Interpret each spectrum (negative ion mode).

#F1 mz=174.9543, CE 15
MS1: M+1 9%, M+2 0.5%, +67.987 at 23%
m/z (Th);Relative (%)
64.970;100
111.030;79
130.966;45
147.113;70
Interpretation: Likely inorganic or metal-containing ion. A better scan would help confirm this. RT = 0.3 min

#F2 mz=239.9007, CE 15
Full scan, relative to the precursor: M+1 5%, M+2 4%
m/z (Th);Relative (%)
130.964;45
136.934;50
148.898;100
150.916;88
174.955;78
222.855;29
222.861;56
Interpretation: Likely inorganic or metal-containing ion. A better scan would help confirm this. RT = 0.3 min

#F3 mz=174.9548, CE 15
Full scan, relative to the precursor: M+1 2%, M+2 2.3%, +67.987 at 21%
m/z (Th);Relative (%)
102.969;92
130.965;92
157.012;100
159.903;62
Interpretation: Likely inorganic or metal-containing ion. A better scan would help confirm this. RT = 0.4 min

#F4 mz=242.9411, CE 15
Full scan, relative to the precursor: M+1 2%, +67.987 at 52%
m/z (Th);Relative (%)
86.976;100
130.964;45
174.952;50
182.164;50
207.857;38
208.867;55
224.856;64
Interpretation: Likely inorganic or metal-containing ion. RT = 0.1 min

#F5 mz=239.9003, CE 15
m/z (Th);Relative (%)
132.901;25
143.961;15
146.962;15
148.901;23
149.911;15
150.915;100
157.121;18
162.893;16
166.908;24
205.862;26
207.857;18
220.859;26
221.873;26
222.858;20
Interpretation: Likely inorganic or metal-containing ion. A better scan would help confirm this. RT = 0.2 min

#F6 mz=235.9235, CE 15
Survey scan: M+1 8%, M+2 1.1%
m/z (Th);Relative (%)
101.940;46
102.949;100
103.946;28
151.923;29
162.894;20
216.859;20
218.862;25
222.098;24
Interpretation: Likely inorganic or metal-containing ion. A better scan would help confirm this. RT = 0.4 min

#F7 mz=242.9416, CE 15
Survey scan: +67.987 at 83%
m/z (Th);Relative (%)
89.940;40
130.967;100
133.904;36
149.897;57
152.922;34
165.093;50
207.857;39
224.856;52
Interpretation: Likely inorganic or metal-containing ion. A better scan would help confirm this. RT = 0.2 min

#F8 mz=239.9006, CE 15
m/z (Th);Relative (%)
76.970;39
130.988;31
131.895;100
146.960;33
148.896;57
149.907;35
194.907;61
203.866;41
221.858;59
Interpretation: Likely inorganic or metal-containing ion. A better scan would help confirm this. RT = 0.4 min

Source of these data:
MS platform: Waters SYNAPT G2-S
